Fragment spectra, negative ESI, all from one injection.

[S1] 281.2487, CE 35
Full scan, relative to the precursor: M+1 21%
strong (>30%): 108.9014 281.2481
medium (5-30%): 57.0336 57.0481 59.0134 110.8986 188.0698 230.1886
Best ion formula, uncertain: C18H33O2-. Retention 1339 s.

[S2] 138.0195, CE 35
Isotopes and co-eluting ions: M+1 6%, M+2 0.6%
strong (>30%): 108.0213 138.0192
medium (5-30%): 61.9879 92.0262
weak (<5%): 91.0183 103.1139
Composition C6H4NO3-; not identified further. Retention 1340 s.

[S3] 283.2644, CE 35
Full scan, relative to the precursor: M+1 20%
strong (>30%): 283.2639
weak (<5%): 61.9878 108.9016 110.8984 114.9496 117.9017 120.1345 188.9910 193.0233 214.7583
Best ion formula, uncertain: C18H35O2-. Retention 1340 s.

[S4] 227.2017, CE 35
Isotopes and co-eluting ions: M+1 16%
strong (>30%): 59.0135 [C2H3O2-] 227.2010 [C14H27O2- precursor]
medium (5-30%): 103.8790 158.9058 188.8340
Ion C14H27O2-, likely [M-H]- of C14H28O2; structure open. Confidence 0.79. Retention 1341 s.
Candidates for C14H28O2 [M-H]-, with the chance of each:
- Dodecyl acetate, CCCCCCCCCCCCOC(C)=O, p=25%
- dodecan-6-yl acetate, CCCCCCC(CCCCC)OC(C)=O, p=4%
- 10-methylundecyl acetate, CC(=O)OCCCCCCCCCC(C)C, p=3%
- not listed, p=68%

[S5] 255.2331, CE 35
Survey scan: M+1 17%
strong (>30%): 59.0135 [C2H3O2-] 255.2326 [C16H31O2- precursor]
weak (<5%): 117.0514 156.9901 168.1819 184.1458 214.9046 219.8455
Tentatively Palmitic acid, CCCCCCCCCCCCCCCC(=O)O or a related isomer (C16H32O2, [M-H]-). Confidence 0.53. Retention 1342 s.
Candidates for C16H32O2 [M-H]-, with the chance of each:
- Palmitic acid, CCCCCCCCCCCCCCCC(=O)O, p=27%
- not listed, p=73%

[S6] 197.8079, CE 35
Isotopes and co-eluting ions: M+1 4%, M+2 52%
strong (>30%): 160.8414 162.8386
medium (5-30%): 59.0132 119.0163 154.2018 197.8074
Reads as inorganic or metal-containing ion. Confidence 0.80. Retention 1342 s.

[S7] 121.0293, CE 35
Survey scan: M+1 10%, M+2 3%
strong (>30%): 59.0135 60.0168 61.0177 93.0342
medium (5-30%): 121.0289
Ion C7H5O2-, likely [M-H]- of C7H6O2; structure open. Retention 1342 s.

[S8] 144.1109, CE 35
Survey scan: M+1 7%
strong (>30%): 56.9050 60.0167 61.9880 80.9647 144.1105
Best ion formula, uncertain: C8H15O2-. What was isolated is the M+1 isotope of that ion. Retention 1343 s.

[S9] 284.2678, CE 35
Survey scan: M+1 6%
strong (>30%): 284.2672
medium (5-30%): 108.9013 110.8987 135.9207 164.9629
Best ion formula, uncertain: C18H35O2-. What was isolated is the M+1 isotope of that ion. Retention 1343 s.

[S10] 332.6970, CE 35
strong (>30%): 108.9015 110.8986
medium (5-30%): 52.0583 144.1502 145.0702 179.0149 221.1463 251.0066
Reads as inorganic or metal-containing ion. A better scan would help confirm this. Confidence 0.78. Retention 1343 s.

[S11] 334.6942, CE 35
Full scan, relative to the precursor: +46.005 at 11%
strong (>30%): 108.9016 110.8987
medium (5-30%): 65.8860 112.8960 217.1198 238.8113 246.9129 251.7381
Reads as inorganic or metal-containing ion. Confidence 0.80. Retention 1344 s.

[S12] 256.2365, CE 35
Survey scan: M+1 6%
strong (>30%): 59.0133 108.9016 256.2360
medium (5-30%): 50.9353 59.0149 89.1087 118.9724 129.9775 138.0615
Composition C16H31O2-; not identified further. What was isolated is the M+1 isotope of that ion. Retention 1344 s.

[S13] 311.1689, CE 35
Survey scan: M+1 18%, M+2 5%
strong (>30%): 183.0117 [C8H7O3S-] 311.1686 [C17H27O3S- precursor]
medium (5-30%): 56.0302 124.9906 184.0196 [C8H8O3S-•] 296.8920
Ion C17H27O3S-, likely [M-H]- of C17H28O3S; structure open. Likely class: Benzene and substituted derivatives. Confidence 0.74. Retention 1344 s.
Candidates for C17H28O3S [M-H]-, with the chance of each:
- 4-undecan-3-ylbenzenesulfonic acid, CCCCCCCCC(CC)c1ccc(S(=O)(=O)O)cc1, p=26%
- C11-LAS, CCCCCCC(CCCC)c1ccc(S(=O)(=O)O)cc1, p=22%
- 4-undecylbenzenesulfonic acid, CCCCCCCCCCCc1ccc(S(=O)(=O)O)cc1, p=12%
- 4-undecan-2-ylbenzenesulfonic acid, CCCCCCCCCC(C)c1ccc(S(=O)(=O)O)cc1, p=5%
- not listed, p=35%

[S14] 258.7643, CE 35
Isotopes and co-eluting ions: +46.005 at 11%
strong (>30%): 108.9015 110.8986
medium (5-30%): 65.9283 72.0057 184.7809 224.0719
Reads as inorganic or metal-containing ion. Confidence 0.65. Retention 1344 s.

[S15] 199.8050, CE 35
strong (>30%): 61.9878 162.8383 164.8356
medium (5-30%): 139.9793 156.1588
Reads as inorganic or metal-containing ion. Confidence 0.65. Retention 1344 s.

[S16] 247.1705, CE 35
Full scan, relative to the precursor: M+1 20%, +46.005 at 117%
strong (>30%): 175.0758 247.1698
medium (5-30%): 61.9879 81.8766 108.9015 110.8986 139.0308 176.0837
Best ion formula, uncertain: C16H23O2-. Retention 1344 s.

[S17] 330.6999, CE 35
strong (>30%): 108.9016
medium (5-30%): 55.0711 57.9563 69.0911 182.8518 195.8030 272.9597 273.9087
Reads as inorganic or metal-containing ion. Confidence 0.65. Retention 1344 s.

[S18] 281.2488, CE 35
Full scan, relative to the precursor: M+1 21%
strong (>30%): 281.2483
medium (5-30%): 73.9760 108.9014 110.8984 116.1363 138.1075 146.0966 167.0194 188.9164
Best ion formula, uncertain: C18H33O2-. Some main peaks are unassigned, so the spectrum may be mixed. Retention 1344 s.

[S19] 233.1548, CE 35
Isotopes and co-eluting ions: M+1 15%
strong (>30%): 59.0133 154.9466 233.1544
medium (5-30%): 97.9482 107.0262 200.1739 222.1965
Best ion formula, uncertain: C15H21O2-. Retention 1345 s.

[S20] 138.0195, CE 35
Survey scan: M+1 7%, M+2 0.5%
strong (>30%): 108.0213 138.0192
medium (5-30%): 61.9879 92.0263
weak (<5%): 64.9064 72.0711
Ion C6H4NO3-, likely [M-H]- of C6H5NO3; structure open. Retention 1345 s.

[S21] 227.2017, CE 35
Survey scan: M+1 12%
strong (>30%): 59.0135 [C2H3O2-] 227.2010 [C14H27O2- precursor]
medium (5-30%): 57.9522 59.9333 102.9584
Ion C14H27O2-, likely [M-H]- of C14H28O2; structure open. Confidence 0.74. Retention 1346 s.
Candidates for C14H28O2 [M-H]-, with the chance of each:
- Dodecyl acetate, CCCCCCCCCCCCOC(C)=O, p=25%
- dodecan-6-yl acetate, CCCCCCC(CCCCC)OC(C)=O, p=4%
- 10-methylundecyl acetate, CC(=O)OCCCCCCCCCC(C)C, p=3%
- not listed, p=68%

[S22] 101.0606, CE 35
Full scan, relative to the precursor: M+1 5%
strong (>30%): 59.0135 [C2H3O2-]
medium (5-30%): 60.0168 65.9665 91.0779 101.0603 [C5H9O2- precursor]
Best ion formula, uncertain: C5H9O2-. Confidence 0.74. Retention 1346 s.

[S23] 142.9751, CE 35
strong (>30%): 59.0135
Best ion formula, uncertain: C2H4ClO5-. Another ion of the same compound would help confirm this. Confidence 0.81. The spectrum may be mixed. Retention 1347 s.

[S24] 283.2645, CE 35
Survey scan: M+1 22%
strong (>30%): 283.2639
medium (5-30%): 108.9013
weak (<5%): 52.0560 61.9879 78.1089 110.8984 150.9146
Best ion formula, uncertain: C18H35O2-. Retention 1347 s.

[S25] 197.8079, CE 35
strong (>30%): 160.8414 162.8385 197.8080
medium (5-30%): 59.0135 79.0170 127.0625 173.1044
Reads as inorganic or metal-containing ion. Confidence 0.80. Retention 1348 s.

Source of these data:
Organism: Vibrio cholerae
Mass spectrometer: Thermo Fusion Orbitrap
Strain: N16961 background
Material: bacterial cells
Method: hilic neg
Dataset: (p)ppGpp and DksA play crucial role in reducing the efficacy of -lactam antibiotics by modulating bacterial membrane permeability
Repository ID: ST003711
